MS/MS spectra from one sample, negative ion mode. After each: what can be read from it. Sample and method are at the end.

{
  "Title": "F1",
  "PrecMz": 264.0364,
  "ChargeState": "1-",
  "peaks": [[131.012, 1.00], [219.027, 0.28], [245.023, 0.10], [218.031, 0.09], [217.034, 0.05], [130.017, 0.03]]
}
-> Formula candidates: C8H10NO9- 0.85. RT = 1121 s Energy setting: 30.

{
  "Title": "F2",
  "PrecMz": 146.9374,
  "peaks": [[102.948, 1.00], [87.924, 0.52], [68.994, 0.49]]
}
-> Likely inorganic or metal-containing ion. A better scan would help confirm this. Confidence 0.78. RT = 1118 s Energy setting: 30.

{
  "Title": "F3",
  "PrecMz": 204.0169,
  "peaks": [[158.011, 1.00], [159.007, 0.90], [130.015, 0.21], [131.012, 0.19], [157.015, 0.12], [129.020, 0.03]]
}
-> Mass differences fit CH2O2 to 158.011, C2H2O3 to 130.015. RT = 1126 s Energy setting: 30.

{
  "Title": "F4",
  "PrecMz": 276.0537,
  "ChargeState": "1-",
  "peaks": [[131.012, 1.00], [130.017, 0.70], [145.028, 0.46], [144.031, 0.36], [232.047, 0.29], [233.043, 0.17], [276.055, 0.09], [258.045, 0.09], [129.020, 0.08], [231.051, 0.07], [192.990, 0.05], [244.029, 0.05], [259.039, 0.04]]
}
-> Formula candidates: C13H11ClN3O2- 0.20. RT = 1115 s Energy setting: 30.

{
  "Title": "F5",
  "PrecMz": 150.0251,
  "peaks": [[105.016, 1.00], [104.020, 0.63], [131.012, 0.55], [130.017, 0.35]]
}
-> Mass differences fit HF to 130.017, CH2O2 to 104.020. RT = 1123 s Energy setting: 30.

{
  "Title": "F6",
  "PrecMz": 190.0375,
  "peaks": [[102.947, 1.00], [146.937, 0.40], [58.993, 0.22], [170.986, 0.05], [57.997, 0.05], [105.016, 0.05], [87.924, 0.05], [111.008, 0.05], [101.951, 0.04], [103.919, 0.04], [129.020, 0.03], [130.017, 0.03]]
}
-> Likely inorganic or metal-containing ion. Confidence 0.80. RT = 1115 s Energy setting: 30.

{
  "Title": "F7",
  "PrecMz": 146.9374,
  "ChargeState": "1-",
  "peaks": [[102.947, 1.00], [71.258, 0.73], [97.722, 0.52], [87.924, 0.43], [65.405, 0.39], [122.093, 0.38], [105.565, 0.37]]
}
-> Likely inorganic or metal-containing ion. A better scan would help confirm this. Confidence 0.78. RT = 1129 s Energy setting: 30.

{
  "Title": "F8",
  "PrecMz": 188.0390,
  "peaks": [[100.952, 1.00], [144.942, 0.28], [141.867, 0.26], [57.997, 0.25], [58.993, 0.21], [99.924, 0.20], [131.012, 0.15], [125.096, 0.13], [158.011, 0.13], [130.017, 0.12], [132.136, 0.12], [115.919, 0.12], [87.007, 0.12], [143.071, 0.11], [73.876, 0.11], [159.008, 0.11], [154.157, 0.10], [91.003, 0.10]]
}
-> Unassigned. RT = 1129 s Energy setting: 30.

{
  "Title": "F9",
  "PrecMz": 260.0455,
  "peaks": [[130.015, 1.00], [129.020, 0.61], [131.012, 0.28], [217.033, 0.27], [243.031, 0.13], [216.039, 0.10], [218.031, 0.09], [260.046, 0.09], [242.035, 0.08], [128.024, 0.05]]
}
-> No annotation. RT = 1125 s Energy setting: 30.

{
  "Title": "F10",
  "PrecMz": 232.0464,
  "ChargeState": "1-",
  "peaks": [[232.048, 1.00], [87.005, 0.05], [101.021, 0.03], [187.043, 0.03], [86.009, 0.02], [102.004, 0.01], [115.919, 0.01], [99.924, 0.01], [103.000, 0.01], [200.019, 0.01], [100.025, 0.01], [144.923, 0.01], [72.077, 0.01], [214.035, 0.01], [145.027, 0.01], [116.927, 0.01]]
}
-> Mass differences fit H2O to 214.035, CH4O to 200.019. RT = 1119 s Energy setting: 30.

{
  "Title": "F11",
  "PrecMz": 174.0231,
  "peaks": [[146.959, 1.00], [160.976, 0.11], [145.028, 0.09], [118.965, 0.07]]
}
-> Likely inorganic or metal-containing ion. Confidence 0.80. RT = 1119 s Energy setting: 30.

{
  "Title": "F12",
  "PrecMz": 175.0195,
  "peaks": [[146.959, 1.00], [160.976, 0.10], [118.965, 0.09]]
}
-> Likely inorganic or metal-containing ion. Confidence 0.80. RT = 1120 s Energy setting: 30.

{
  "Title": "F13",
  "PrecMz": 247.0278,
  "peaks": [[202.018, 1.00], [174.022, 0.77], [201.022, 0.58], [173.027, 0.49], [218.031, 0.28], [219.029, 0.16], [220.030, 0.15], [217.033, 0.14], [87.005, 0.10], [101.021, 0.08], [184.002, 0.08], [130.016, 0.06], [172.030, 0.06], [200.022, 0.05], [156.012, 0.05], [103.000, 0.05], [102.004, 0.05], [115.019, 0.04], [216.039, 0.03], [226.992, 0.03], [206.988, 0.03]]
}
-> Formula candidates: C12H8ClN2O2- 0.38. Mass differences fit CH2O2 to 201.022. RT = 1122 s Energy setting: 30.

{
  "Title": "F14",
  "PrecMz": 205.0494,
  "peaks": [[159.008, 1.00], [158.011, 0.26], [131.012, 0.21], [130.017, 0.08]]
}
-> Formula candidates: C5H10N4O3P- 0.10. RT = 1117 s Energy setting: 30.

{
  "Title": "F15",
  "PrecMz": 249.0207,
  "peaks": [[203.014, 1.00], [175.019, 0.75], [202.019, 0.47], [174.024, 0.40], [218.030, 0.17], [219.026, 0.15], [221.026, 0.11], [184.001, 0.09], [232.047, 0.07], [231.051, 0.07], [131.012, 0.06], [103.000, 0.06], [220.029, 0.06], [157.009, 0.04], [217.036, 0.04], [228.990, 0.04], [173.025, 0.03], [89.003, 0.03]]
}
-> Mass differences fit CH2O2 to 203.014, C2H2O3 to 175.019. RT = 1122 s Energy setting: 30.

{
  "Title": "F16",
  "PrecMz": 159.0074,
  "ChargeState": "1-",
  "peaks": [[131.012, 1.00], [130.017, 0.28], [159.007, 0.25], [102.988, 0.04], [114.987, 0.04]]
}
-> C9H3O3-; most likely C9H4O3 as [M-H]-. No structure assigned. Confidence 0.83. RT = 1125 s Energy setting: 30.

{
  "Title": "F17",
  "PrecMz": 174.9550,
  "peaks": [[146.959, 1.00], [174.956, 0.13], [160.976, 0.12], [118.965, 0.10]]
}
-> Reads as calcium adduct ion (CaC3H3O6-). A better scan would help confirm this. Confidence 0.85. RT = 1121 s Energy setting: 30.

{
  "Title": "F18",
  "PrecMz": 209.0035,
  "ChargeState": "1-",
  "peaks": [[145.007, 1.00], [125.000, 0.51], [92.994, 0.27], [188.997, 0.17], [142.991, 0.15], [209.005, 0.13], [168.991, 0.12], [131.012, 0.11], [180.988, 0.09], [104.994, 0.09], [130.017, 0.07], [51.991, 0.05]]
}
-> Ion formula probably C5H3F6O2-. Confidence 0.52. RT = 1117 s Energy setting: 30.
Chance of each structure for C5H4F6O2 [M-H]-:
4,4,4-trifluoro-3-(trifluoromethyl)butanoic acid, O=C(O)CC(C(F)(F)F)C(F)(F)F 0.13
2,2,4,4,5,5-hexafluoropentanoic acid, O=C(O)C(F)(F)CC(F)(F)C(F)F 0.04
something else 0.83
Peaks:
92.994: C3F3- loss of C2H3F3O2
104.994: C4F3- loss of CH3F3O2
125.000: C4HF4- loss of CH2F2O2
131.012: C3H3F4O- loss of C2F2O
142.991: C4F5- loss of CH3FO2
145.007: C4H2F5- loss of CHFO2
188.997: C5H2F5O2- loss of HF
209.005: precursor

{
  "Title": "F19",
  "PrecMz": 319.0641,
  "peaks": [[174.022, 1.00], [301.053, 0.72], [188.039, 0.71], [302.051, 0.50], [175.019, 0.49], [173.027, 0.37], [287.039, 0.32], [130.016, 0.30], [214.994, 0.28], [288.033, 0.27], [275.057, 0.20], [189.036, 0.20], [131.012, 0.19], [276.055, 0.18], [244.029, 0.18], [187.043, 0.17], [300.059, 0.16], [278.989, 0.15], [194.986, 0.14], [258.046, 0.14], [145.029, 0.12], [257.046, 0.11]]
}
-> Mass differences fit HNCO to 276.055, C2H5NO2 to 244.029. RT = 1119 s Energy setting: 30.

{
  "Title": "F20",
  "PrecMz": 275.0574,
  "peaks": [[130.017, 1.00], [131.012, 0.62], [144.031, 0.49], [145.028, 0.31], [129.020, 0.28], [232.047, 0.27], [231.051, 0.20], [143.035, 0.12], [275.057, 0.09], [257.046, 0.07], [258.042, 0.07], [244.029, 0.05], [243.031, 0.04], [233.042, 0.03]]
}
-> Reads as nickel adduct ion (NiC12H15N3O-). Confidence 0.51. RT = 1124 s Energy setting: 30.

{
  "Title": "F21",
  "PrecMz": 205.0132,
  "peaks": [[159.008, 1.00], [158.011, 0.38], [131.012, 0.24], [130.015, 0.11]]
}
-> Ion formula probably C10H5O5-. Another ion of the same compound would help confirm this. Confidence 0.67. RT = 1119 s Energy setting: 30.

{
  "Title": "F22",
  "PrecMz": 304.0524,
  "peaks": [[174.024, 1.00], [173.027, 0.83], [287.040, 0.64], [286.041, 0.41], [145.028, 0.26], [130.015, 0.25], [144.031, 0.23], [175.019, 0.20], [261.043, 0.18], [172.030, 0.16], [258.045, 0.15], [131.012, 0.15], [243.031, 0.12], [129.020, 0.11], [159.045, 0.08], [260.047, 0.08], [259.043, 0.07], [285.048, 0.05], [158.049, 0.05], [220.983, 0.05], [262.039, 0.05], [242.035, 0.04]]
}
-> Mass differences fit HNCO to 261.043, CH2O2 to 258.045. RT = 1126 s Energy setting: 30.

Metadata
Source: Homo sapiens
Mass spectrometer: Agilent 6545 QTOF
Study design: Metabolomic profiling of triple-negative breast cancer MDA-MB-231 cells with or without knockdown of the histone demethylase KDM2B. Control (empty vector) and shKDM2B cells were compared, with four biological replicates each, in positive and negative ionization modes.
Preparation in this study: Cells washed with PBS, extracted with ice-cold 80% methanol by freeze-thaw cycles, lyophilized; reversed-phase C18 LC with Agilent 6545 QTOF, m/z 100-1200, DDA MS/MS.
Sample: genotype: control (empty vector); extract: 80% methanol; strain: MDA-MB-231; material: breast cancer cells
Data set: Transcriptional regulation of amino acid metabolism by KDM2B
